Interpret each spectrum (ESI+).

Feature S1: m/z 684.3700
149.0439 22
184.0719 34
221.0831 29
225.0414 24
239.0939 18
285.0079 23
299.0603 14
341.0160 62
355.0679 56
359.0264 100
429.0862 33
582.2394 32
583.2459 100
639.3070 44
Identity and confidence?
Reads as siloxane background ion. Estimated probability 0.95. RT = 19.4 min

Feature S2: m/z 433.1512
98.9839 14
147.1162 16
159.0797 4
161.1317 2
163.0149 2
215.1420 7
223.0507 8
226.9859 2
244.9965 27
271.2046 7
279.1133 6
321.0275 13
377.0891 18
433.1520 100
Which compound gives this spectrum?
Mass differences fit C4H8 to 377.0891. Small ions: 161.1317 C12H17+, 147.1162 C11H15+. Formula candidates: C24H27NaO4P+ (95% of fragment height). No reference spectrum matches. RT = 19.8 min

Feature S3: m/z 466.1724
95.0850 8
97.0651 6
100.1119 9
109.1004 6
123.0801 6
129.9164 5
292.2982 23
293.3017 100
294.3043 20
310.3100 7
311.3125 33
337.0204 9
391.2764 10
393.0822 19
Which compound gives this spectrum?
Small ions: 123.0801 C8H11O+, 109.1004 C8H13+, 100.1119 C6H14N+, 97.0651 C6H9O+, 95.0850 C7H11+. No formula scored well. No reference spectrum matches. RT = 20.2 min

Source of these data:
Source: Mus musculus
Mass spectrometer: LTQ Orbitrap Velos
Preparation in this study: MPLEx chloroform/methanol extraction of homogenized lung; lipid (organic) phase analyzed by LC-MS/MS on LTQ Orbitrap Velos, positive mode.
Material: lung
Method: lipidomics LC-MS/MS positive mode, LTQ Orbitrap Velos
Time: 1 days
Dataset: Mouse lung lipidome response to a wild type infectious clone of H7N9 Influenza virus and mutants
